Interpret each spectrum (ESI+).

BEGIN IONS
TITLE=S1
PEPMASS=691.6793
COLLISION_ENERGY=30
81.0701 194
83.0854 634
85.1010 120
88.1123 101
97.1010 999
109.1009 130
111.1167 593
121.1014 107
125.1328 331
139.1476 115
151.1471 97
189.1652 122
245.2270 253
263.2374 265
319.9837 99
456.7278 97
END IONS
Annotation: By mass alone: 139.1476 C10H19+, 121.1014 C9H13+, 111.1167 C8H15+, 109.1009 C8H13+, 97.1010 C7H13+, 88.1123 C5H14N+, 85.1010 C6H13+, 83.0854 C6H11+, 81.0701 C6H9+. Formula: undetermined. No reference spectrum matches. Elutes at 1205 s.

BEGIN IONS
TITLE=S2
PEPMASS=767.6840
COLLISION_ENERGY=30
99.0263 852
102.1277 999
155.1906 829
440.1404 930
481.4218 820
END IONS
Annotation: Tentative composition C46H91N2O6+. This ion alone may not settle the call. Much of the strong signal is not assigned to this ion. Elutes at 1205 s.

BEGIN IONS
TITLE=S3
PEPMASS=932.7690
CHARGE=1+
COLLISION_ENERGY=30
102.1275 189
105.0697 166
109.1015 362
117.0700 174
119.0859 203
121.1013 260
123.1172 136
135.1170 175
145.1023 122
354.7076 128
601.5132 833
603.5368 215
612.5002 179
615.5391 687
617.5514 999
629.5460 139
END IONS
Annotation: Tentative composition C60H102NO6+. Confidence 0.79. Elutes at 1206 s.
Peak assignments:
  105.0697: C8H9+
  109.1015: C8H13+
  117.0700: C9H9+
  119.0859: C9H11+
  121.1013: C9H13+
  123.1172: C9H15+
  135.1170: C10H15+
  603.5368: C42H69NO+•
  617.5514: C43H71NO+•

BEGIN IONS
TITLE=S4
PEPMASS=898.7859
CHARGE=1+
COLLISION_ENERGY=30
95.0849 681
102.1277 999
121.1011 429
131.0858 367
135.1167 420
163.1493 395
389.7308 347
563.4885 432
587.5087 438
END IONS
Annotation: Tentative composition C57H104NO6+. Confidence 0.77. Elutes at 1205 s.
Peak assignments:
  95.0849: C7H11+
  121.1011: C9H13+
  131.0858: C10H11+
  135.1167: C10H15+
  563.4885: C35H65NO4+•

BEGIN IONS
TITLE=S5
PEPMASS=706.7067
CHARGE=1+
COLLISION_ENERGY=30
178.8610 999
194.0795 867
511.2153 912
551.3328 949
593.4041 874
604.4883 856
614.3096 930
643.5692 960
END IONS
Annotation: Tentative composition C46H92NO3+. This scan alone may not settle the call. Much of the strong signal is not assigned to this ion. Elutes at 1208 s.

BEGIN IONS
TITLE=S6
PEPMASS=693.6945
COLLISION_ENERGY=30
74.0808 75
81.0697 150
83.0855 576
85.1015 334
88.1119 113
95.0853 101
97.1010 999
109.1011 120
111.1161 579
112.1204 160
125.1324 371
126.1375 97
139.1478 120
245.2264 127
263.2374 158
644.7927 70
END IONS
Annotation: C45H90NO3+; most likely C45H86O3 as [M+NH4]+. No structure assigned. The selected precursor is its M+1 isotope peak. Confidence 0.81. The spectrum may be mixed. Elutes at 1205 s.

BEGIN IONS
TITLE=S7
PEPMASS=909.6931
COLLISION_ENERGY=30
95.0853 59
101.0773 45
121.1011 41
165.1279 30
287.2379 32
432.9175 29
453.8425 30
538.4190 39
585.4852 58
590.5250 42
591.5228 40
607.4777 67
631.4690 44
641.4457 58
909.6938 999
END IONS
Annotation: Composition C58H94NaO6+; not identified further. This ion alone may not settle the call. Confidence 0.97. Elutes at 1205 s.
Peak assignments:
  95.0853: C7H11+
  121.1011: C9H13+
  165.1279: C11H17O+
  631.4690: C40H64NaO4+
  909.6938: C58H94NaO6+ (precursor)

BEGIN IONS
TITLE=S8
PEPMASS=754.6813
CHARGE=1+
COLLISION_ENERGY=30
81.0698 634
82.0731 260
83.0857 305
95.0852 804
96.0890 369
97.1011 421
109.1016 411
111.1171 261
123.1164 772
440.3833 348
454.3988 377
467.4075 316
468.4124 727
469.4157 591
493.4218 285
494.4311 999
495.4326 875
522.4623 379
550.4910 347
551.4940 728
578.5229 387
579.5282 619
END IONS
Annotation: By mass alone: 123.1164 C9H15+, 111.1171 C8H15+, 97.1011 C7H13+, 95.0852 C7H11+, 83.0857 C6H11+, 81.0698 C6H9+. Formula: undetermined. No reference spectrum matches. Elutes at 1208 s.

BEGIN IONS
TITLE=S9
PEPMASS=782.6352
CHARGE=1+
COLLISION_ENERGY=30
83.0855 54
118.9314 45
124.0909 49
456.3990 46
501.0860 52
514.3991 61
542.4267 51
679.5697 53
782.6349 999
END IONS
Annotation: Composition C48H86NaO6+; not identified further. The selected precursor is its M+1 isotope peak. Elutes at 1207 s.

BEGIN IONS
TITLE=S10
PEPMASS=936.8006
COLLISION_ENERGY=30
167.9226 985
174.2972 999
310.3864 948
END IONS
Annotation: Tentative composition C60H106NO6+. This scan alone may not settle the call. Much of the strong signal is not assigned to this ion. Elutes at 1207 s.

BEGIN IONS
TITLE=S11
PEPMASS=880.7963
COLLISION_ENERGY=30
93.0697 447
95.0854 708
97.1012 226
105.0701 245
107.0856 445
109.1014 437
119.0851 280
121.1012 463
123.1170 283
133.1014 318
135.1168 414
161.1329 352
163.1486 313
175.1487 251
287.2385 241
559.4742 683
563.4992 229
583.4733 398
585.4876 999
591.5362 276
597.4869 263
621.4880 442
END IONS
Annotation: By mass alone: 135.1168 C10H15+, 133.1014 C10H13+, 123.1170 C9H15+, 121.1012 C9H13+, 119.0851 C9H11+, 109.1014 C8H13+, 107.0856 C8H11+, 105.0701 C8H9+, 97.1012 C7H13+, 95.0854 C7H11+, 93.0697 C7H9+. Formula: undetermined. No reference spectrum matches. The spectrum may be mixed. Elutes at 1207 s.

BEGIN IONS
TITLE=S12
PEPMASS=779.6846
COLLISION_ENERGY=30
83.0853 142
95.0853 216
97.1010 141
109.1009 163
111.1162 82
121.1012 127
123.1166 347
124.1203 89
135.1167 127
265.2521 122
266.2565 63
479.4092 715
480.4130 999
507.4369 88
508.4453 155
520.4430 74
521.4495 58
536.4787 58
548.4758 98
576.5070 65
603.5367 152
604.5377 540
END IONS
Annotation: By mass alone: 135.1167 C10H15+, 123.1166 C9H15+, 121.1012 C9H13+, 111.1162 C8H15+, 109.1009 C8H13+, 97.1010 C7H13+, 95.0853 C7H11+, 83.0853 C6H11+. Formula: undetermined. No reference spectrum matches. Elutes at 1207 s.

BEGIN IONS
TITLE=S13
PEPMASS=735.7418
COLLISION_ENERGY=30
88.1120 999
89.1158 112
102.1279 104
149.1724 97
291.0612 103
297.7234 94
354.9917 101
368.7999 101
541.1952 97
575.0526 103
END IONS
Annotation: By mass alone: 102.1279 C6H16N+, 88.1120 C5H14N+. Formula: undetermined. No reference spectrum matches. Elutes at 1205 s.

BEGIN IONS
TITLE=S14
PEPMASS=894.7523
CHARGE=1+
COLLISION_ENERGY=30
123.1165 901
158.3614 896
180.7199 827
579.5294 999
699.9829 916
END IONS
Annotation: Tentative composition C57H100NO6+. This scan alone may not settle the call. Much of the strong signal is not assigned to this ion. Elutes at 1203 s.

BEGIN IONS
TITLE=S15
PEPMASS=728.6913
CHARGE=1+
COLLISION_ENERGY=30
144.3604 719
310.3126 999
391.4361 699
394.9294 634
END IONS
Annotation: Tentative composition C46H91NNaO3+. This ion alone may not settle the call. Much of the strong signal is not assigned to this ion. Elutes at 1204 s.

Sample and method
Mass spectrometer: Thermo Orbitrap ID-X Tribrid
Run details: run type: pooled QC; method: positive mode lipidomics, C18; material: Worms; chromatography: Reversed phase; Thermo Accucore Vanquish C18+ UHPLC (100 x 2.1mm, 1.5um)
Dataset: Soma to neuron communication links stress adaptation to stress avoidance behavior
